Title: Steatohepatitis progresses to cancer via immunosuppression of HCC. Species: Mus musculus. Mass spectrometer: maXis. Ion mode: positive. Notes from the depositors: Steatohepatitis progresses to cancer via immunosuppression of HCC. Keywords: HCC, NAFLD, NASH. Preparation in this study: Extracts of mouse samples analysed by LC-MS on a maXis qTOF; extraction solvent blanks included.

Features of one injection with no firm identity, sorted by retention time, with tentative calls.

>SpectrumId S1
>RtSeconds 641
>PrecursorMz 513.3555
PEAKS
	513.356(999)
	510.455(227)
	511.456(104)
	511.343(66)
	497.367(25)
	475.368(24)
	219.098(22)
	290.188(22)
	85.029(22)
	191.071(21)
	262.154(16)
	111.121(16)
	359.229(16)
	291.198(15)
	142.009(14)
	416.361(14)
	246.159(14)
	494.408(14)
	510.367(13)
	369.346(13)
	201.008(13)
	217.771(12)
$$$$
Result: Ion formula probably C30H50NaO5+. A better scan would help confirm this.

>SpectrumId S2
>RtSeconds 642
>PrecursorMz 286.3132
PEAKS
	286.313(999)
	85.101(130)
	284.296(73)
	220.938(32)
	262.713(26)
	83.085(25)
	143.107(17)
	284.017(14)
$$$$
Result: Ion formula probably C18H40NO+. A better scan would help confirm this.

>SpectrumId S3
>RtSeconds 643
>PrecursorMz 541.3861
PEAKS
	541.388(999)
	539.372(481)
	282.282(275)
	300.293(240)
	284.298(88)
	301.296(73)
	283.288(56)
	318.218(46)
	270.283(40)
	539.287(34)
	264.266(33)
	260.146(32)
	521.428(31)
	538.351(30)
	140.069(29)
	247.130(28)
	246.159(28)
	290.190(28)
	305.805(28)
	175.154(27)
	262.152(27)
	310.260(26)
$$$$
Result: Ion formula probably C34H53O5+. A better scan would help confirm this.

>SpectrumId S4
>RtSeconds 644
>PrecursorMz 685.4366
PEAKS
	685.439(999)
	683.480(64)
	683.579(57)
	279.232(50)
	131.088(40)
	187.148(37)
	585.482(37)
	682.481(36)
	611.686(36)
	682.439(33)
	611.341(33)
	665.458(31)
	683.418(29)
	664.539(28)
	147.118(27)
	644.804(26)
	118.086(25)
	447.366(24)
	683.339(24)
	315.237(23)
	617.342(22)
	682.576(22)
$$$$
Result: Ion formula probably C42H63NaO4P+. Another ion of the same compound would help confirm this.

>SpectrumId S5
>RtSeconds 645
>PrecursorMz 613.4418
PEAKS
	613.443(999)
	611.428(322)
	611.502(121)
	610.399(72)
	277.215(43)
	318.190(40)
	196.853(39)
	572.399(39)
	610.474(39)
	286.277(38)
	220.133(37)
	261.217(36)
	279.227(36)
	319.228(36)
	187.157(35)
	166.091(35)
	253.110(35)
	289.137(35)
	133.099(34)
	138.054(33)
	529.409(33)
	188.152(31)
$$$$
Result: Ion formula probably C38H61O6+. A better scan would help confirm this.

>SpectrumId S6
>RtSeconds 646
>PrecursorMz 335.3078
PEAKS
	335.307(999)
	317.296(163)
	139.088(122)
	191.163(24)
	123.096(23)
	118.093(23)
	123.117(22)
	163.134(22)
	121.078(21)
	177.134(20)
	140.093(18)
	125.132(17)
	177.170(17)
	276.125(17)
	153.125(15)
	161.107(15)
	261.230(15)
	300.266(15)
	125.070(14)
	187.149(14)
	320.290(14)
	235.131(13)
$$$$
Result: Ion formula probably C21H39N2O+. A better scan would help confirm this. (p = 0.74)

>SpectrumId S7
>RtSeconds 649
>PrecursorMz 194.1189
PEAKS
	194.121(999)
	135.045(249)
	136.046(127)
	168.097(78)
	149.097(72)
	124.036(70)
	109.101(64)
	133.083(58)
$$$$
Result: Ion formula probably C11H16NO2+. (p = 0.83)

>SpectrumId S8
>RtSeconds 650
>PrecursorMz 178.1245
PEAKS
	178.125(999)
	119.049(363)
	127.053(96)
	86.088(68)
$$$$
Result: The ion is C11H16NO+. A better scan would help confirm this. (p = 0.97)

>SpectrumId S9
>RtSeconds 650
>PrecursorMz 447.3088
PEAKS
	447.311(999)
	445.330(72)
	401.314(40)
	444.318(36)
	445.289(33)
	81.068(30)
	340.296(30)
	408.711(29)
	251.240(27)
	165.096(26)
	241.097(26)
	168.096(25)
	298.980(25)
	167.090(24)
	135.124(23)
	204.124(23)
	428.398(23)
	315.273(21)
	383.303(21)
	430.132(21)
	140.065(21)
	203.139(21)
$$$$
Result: Ion formula probably C27H43O5+. A better scan would help confirm this.

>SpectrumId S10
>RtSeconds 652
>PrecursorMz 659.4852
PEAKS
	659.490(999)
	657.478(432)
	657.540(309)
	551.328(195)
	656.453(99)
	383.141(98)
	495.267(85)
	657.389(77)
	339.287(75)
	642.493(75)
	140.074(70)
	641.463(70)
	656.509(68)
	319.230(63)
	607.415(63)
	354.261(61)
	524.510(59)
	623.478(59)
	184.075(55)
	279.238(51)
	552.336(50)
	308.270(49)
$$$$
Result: Ion formula probably C40H67O7+. A better scan would help confirm this.

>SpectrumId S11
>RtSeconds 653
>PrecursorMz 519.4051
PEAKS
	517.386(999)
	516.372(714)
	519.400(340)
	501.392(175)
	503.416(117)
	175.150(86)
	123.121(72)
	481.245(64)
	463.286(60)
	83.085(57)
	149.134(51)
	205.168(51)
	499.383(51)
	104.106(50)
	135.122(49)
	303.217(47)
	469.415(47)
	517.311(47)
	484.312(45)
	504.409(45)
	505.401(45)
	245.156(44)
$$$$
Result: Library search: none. Formula: undetermined. Neutral losses: H2O to 501.392. Small ions: 149.134 C11H17+, 104.106 C5H14NO+, 83.085 C6H11+.

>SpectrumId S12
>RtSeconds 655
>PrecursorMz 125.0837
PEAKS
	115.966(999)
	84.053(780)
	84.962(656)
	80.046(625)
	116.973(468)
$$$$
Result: Ion formula probably C5H9N4+. A better scan would help confirm this.

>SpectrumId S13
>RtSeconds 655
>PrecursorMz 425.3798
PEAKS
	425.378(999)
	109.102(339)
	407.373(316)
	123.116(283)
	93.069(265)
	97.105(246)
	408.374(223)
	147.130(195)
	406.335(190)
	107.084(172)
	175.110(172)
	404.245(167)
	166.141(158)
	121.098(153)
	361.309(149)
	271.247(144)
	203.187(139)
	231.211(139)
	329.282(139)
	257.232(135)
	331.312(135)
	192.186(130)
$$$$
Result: The ion is C30H49O+.

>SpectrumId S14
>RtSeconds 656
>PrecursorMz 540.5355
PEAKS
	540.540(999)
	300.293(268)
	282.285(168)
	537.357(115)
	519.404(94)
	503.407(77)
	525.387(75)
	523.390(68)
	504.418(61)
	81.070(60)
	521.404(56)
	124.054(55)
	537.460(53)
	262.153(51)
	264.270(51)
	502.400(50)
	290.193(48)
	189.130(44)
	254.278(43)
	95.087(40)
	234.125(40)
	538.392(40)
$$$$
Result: Ion formula probably C34H70NO3+. A better scan would help confirm this.

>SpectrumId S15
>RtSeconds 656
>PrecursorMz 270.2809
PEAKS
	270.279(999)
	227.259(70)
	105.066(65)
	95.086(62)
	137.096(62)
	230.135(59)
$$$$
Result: Ion formula probably C17H36NO+. A better scan would help confirm this.
